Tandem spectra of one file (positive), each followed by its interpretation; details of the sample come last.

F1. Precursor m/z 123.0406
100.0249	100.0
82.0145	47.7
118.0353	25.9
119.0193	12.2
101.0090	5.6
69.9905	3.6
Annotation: Likely magnesium adduct ion: MgC4H7N2O+. Collision energy 27.5.

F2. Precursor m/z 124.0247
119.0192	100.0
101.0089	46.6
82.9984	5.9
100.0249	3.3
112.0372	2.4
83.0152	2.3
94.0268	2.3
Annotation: Likely magnesium adduct ion: MgC4H6NO2+. Collision energy 27.5.

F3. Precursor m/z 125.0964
125.0963	100.0 precursor
107.0860	97.7 C8H11+ (loss of H2O)
83.0499	86.1 C5H7O+ (loss of C3H6)
55.0552	27.8 C4H7+ (loss of C4H6O)
79.0550	24.8 C6H7+ (loss of C2H6O)
91.0550	24.3 C7H7+ (loss of CH6O)
81.0708	22.3 C6H9+ (loss of C2H4O)
97.0289	18.7
105.0702	13.5
69.0342	10.9 C4H5O+ (loss of C4H8)
Annotation: C8H13O+; most likely C8H12O as [M+H]+. No structure assigned. Class: Organooxygen compounds. Collision energy 27.5.
Possible structures for C8H12O [M+H]+ (probability): 0.11 2,4-dimethylcyclohex-2-en-1-one, CC1=CC(C)CCC1=O; 0.07 3,4-dimethylcyclohex-2-en-1-one, CC1=CC(=O)CCC1C; 0.03 1-(5-methylcyclopenten-1-yl)ethanone, CC(=O)C1=CCCC1C; 0.03 2,3-Dimethyl-2-cyclohexen-1-one, CC1=C(C)C(=O)CCC1; 0.76 not listed

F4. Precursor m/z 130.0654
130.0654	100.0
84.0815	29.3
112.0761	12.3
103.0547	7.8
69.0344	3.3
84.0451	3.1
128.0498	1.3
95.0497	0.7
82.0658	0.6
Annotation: Best ion formula, uncertain: C9H8N+. This spectrum alone may not be enough to confirm it. Collision energy 27.5.

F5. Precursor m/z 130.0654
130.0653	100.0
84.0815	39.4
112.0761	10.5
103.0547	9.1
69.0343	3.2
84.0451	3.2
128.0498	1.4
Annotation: Best ion formula, uncertain: C9H8N+. This spectrum alone may not be enough to confirm it. Collision energy 27.5.

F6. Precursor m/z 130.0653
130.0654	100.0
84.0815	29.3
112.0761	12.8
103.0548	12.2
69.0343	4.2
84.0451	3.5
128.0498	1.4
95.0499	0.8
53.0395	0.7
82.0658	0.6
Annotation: Best ion formula, uncertain: C9H8N+. This spectrum alone may not be enough to confirm it. Collision energy 27.5.

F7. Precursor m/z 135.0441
89.0393	100.0 C7H5+ (loss of CH2O2)
135.0443	98.4 precursor
117.0339	45.8 C8H5O+ (loss of H2O)
107.0860	23.5
79.0550	21.6 C6H7+ (loss of C2O2)
107.0496	20.3 C7H7O+ (loss of CO)
93.0704	9.6
91.0551	6.4 C7H7+ (loss of CO2)
53.0394	5.2 C4H5+ (loss of C4H2O2)
95.0497	4.7
Annotation: C8H7O2+; most likely C8H6O2 as [M+H]+. No structure assigned. Collision energy 27.5.
Possible structures for C8H6O2 [M+H]+ (probability): 0.05 Phthalide, O=C1OCc2ccccc21; 0.05 cycloocta-2,5,7-triene-1,4-dione, O=c1ccccc(=O)cc1; 0.04 4H-1-benzofuran-2-one, O=C1C=C2CC=CC=C2O1; 0.03 Phthalaldehyde, O=Cc1ccccc1C=O; 0.83 not listed

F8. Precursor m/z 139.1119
56.9657	100.0
69.0707	51.0 C5H9+ (loss of C4H6O)
98.9760	48.7
139.1119	41.7 precursor
95.0862	29.5 C7H11+ (loss of C2H4O)
111.0445	28.2
93.0705	25.7 C7H9+ (loss of C2H6O)
116.9866	23.6
83.0500	18.2 C5H7O+ (loss of C4H8)
121.1015	18.1 C9H13+ (loss of H2O)
Annotation: C9H15O+; most likely C9H14O as [M+H]+. No structure assigned. Collision energy 27.5.

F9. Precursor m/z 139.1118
56.9657	100.0
69.0707	96.8 C5H9+ (loss of C4H6O)
111.0445	92.8
98.9759	53.8
139.1120	45.0 precursor
65.0394	44.7 C5H5+ (loss of C4H10O)
97.0654	43.7 C6H9O+ (loss of C3H6)
93.0341	41.6
116.9862	36.2
93.0705	34.8 C7H9+ (loss of C2H6O)
Annotation: C9H15O+; most likely C9H14O as [M+H]+. No structure assigned. Collision energy 27.5.

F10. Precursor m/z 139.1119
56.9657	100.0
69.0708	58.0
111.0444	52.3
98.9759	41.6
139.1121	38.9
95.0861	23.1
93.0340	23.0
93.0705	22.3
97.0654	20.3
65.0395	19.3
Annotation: C9H15O+; most likely C9H14O as [M+H]+. No structure assigned. Collision energy 27.5.

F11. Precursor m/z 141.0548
141.0547	100.0 precursor
111.0081	96.0 C5H3O3+ (loss of C2H6)
126.0314	77.3 C6H6O3+•
67.0551	48.9 C5H7+ (loss of C2H2O3)
71.0499	47.2 C4H7O+ (loss of C3H2O2)
95.0497	25.1 C6H7O+ (loss of CH2O2)
81.0706	22.0
95.0861	14.3
68.9979	13.7 C3HO2+ (loss of C4H8O)
98.0368	9.7
Annotation: C7H9O3+; most likely C7H8O3 as [M+H]+. No structure assigned. Collision energy 27.5.

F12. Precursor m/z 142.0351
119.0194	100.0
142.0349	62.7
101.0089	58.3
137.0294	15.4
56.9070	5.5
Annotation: Likely magnesium adduct ion: MgC4H8NO3+. Collision energy 27.5.

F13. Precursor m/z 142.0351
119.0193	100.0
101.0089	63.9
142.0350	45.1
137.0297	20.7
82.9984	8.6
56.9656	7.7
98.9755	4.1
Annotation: Likely magnesium adduct ion: MgC4H8NO3+. Collision energy 27.5.

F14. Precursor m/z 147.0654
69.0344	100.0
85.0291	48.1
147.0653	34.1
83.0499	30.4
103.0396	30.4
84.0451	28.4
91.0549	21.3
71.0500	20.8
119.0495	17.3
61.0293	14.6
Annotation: Precursor loses CH2O2 + H2O to 83.0499. Small ions: 103.0396 C4H7O3+, 85.0291 C4H5O2+, 84.0451 C4H6NO+, 83.0499 C5H7O+. Possible markers: 84.0451 (glutamate or glutamine fragment). Collision energy 27.5.

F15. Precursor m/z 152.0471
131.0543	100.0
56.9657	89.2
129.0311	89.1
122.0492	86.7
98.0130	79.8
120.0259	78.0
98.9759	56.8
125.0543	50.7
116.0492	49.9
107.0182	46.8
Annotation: Small ions: 116.0492 C8H6N+. Collision energy 27.5.

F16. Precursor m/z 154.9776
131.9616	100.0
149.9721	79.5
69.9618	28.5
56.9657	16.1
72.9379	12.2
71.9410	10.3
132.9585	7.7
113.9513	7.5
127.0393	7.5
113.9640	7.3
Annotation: Reads as inorganic or metal-containing ion. Collision energy 27.5.

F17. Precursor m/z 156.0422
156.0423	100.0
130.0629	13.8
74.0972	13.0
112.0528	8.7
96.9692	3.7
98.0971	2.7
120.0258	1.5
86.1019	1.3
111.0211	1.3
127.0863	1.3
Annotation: Precursor loses CO2 to 112.0528, C3H9N to 96.9692. Collision energy 27.5.

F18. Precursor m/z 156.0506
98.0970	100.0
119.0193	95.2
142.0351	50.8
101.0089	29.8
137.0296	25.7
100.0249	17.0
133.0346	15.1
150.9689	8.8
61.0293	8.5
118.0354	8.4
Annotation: Likely magnesium adduct ion: MgC5H10NO3+. Collision energy 27.5.

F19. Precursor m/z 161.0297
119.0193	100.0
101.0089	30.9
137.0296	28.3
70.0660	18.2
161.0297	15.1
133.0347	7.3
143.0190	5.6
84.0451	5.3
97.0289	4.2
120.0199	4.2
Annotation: Likely magnesium adduct ion: MgC4H9O5+. Collision energy 27.5.

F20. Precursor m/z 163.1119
163.1119	100.0 precursor
135.0442	24.9
117.0338	16.9
89.0392	16.7 C7H5+ (loss of C4H10O)
145.0286	13.2
148.0884	10.5 C10H12O+•
107.0496	8.5 C7H7O+ (loss of C4H8)
145.1012	7.8 C11H13+ (loss of H2O)
121.1014	7.5 C9H13+ (loss of C2H2O)
107.0861	7.4 C8H11+ (loss of C3H4O)
Annotation: The ion is C11H15O+. Collision energy 27.5.
Possible structures for C11H16O2 [M+H-H2O]+ (probability): 0.30 Dihydroactinidiolide, CC1(C)CCCC2(C)OC(=O)C=C12; 0.70 not listed

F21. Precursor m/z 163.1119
163.1119	100.0 precursor
135.0443	18.6
117.0339	11.5
89.0392	11.0 C7H5+ (loss of C4H10O)
148.0884	10.8 C10H12O+•
145.0287	9.8
145.1013	8.5 C11H13+ (loss of H2O)
107.0496	7.9 C7H7O+ (loss of C4H8)
79.0550	5.6 C6H7+ (loss of C5H8O)
93.0706	4.3 C7H9+ (loss of C4H6O)
Annotation: The ion is C11H15O+. Collision energy 27.5.
Possible structures for C11H16O2 [M+H-H2O]+ (probability): 0.30 Dihydroactinidiolide, CC1(C)CCCC2(C)OC(=O)C=C12; 0.70 not listed

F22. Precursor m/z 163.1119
163.1119	100.0 precursor
135.0443	29.9
89.0393	19.5 C7H5+ (loss of C4H10O)
117.0339	17.6
145.0286	14.1
148.0884	11.0 C10H12O+•
121.1015	10.3 C9H13+ (loss of C2H2O)
107.0860	9.5 C8H11+ (loss of C3H4O)
107.0496	9.2 C7H7O+ (loss of C4H8)
145.1014	8.1 C11H13+ (loss of H2O)
Annotation: The ion is C11H15O+. Collision energy 27.5.
Possible structures for C11H16O2 [M+H-H2O]+ (probability): 0.30 Dihydroactinidiolide, CC1(C)CCCC2(C)OC(=O)C=C12; 0.70 not listed

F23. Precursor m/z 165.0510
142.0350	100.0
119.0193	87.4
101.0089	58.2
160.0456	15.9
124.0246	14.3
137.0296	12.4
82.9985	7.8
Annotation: Likely magnesium adduct ion: MgC6H9N2O2+. Collision energy 27.5.

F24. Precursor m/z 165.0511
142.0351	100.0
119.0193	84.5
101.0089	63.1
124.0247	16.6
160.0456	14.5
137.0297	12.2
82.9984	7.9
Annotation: Likely magnesium adduct ion: MgC6H9N2O2+. Collision energy 27.5.

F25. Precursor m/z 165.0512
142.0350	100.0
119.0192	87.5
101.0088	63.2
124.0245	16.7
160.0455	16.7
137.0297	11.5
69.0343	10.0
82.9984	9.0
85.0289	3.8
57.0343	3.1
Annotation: Likely magnesium adduct ion: MgC6H9N2O2+. Collision energy 27.5.

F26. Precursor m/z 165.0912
95.0133	100.0 C5H3O2+ (loss of C5H10)
147.0442	98.2
91.0549	49.0 C7H7+ (loss of C3H6O2)
119.0495	43.8 C8H7O+ (loss of C2H6O)
110.0367	34.8 C6H6O2+•
111.0445	34.1 C6H7O2+ (loss of C4H6)
119.0859	30.3 C9H11+ (loss of CH2O2)
55.0552	27.9 C4H7+
83.0498	21.9 C5H7O+ (loss of C5H6O)
69.0343	19.6 C4H5O+ (loss of C6H8O)
Annotation: C10H13O2+; most likely C10H12O2 as [M+H]+. No structure assigned. Collision energy 27.5.

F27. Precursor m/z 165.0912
137.0598	100.0 C8H9O2+ (loss of C2H4)
105.0704	87.4 C8H9+ (loss of C2H4O2)
133.0650	70.1 C9H9O+ (loss of CH4O)
147.0442	60.4
165.0912	33.6 precursor
69.0343	30.3 C4H5O+ (loss of C6H8O)
119.0496	29.5 C8H7O+ (loss of C2H6O)
142.0351	24.9
119.0193	24.5
91.0548	24.3 C7H7+ (loss of C3H6O2)
Annotation: C10H13O2+; most likely C10H12O2 as [M+H]+. No structure assigned. Collision energy 27.5.
Possible structures (probability): 0.13 Isoeugenol, CC=Cc1ccc(O)c(OC)c1 as [M+H]+; 0.04 2-methoxy-5-[(E)-prop-1-enyl]phenol, CC=Cc1ccc(OC)c(O)c1 as [M+H]+; 0.03 4-(1-hydroxypropyl)-2-methoxyphenol, CCC(O)c1ccc(O)c(OC)c1 as [M+H-H2O]+; 0.80 not listed

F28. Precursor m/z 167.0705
167.0704	100.0 precursor
65.0394	46.0 C5H5+
93.0341	35.1 C6H5O+ (loss of C3H6O2)
149.0235	28.0
121.0286	22.6 C7H5O2+ (loss of C2H6O)
67.0551	14.0 C5H7+
125.0235	12.8 C6H5O3+ (loss of C3H6)
152.0469	12.6 C8H8O3+•
107.0496	12.3 C7H7O+ (loss of C2H4O2)
123.0443	11.4 C7H7O2+ (loss of C2H4O)
Annotation: C9H11O3+; most likely C9H10O3 as [M+H]+. No structure assigned. Collision energy 27.5.

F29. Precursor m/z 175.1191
70.0659	100.0 C4H8N+
60.0565	39.9
175.1192	33.8 precursor
116.0710	31.5 C5H10NO2+ (loss of CH5N3)
130.0977	13.2 C5H12N3O+ (loss of CH3NO)
158.0926	9.2 C6H12N3O2+ (loss of NH3)
72.0816	4.7 C4H10N+
119.0193	4.7
112.0874	4.4 C5H10N3+ (loss of CH5NO2)
69.0343	2.5
Annotation: Tentatively Arginine, NC(N)=NCCCC(N)C(=O)O (C6H14N4O2, [M+H]+). Class: Carboxylic acids and derivatives. Collision energy 27.5.
Possible structures for C6H14N4O2 [M+H]+ (probability): 0.69 Arginine, NC(N)=NCCCC(N)C(=O)O; 0.31 not listed

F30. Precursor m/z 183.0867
69.0344	100.0 C4H5O+
83.0499	22.6 C5H7O+
85.0292	22.4 C4H5O2+ (loss of C2H10O4)
121.0652	17.5
99.0447	14.1 C5H7O2+ (loss of CH8O4)
61.0294	14.0 C2H5O2+
57.0344	13.1 C3H5O+
111.0446	12.8 C6H7O2+ (loss of H8O4)
87.0448	10.0 C4H7O2+ (loss of C2H8O4)
129.0551	9.1 C6H9O3+ (loss of 3 H2O)
Annotation: [M+H]+ of C6H14O6; probably Mannitol, OCC(O)C(O)C(O)C(O)CO or a near isomer. Collision energy 27.5.
Possible structures for C6H14O6 [M+H]+ (probability): 0.87 Mannitol, OCC(O)C(O)C(O)C(O)CO; 0.13 not listed

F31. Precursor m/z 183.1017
81.0706	100.0 C6H9+
68.9979	99.0 C3HO2+
67.0551	79.0 C5H7+
165.0912	76.0 C10H13O2+ (loss of H2O)
95.0861	58.4 C7H11+ (loss of C3H4O3)
95.0498	56.1 C6H7O+ (loss of C4H8O2)
137.0963	49.8 C9H13O+ (loss of CH2O2)
119.0859	42.8 C9H11+ (loss of CH2O2 + H2O)
123.0444	40.3 C7H7O2+ (loss of C3H8O)
93.0705	38.4 C7H9+ (loss of C3H6O3)
Annotation: C10H15O3+; most likely C10H14O3 as [M+H]+. No structure assigned. Collision energy 27.5.

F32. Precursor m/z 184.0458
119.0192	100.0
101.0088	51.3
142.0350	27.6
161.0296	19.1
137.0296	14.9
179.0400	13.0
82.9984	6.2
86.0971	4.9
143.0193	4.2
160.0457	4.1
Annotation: Likely magnesium adduct ion: MgC6H10NO4+. Collision energy 27.5.

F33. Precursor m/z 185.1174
87.0083	100.0 C3H3O3+ (loss of C7H14)
68.9979	50.2 C3HO2+
167.1068	50.2 C10H15O2+ (loss of H2O)
69.0707	36.7 C5H9+
121.1015	30.3 C9H13+ (loss of CH2O2 + H2O)
55.0551	29.5 C4H7+
93.0705	28.9 C7H9+ (loss of C3H8O3)
79.0550	26.6 C6H7+
185.1172	25.0 precursor
125.0964	24.9 C8H13O+ (loss of C2H4O2)
Annotation: C10H17O3+; most likely C10H16O3 as [M+H]+. No structure assigned. Collision energy 27.5.
Possible structures for C10H16O3 [M+H]+ (probability): 0.12 CCCCCC1CC(O)=CC(=O)O1 (in silico); 0.05 2-hexyl-3-hydroxy-2H-furan-5-one, CCCCCCC1OC(=O)C=C1O; 0.03 3-hydroxy-2-pentyl-2,3-dihydropyran-6-one, CCCCCC1OC(=O)C=CC1O; 0.80 not listed

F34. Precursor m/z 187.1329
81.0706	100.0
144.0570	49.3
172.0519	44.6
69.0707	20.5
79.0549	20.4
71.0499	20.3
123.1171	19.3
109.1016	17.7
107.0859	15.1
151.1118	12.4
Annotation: Precursor loses 2 H2O to 151.1118, CH2O2 + H2O to 123.1171. Small ions: 123.1171 C9H15+, 109.1016 C8H13+, 81.0706 C6H9+. Collision energy 27.5.

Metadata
Study organism: Osmanthus fragrans
MS platform: Q Exactive
Data set: Reference metabolome of Osmanthus fragrans, several tissues, redundant spectra removed
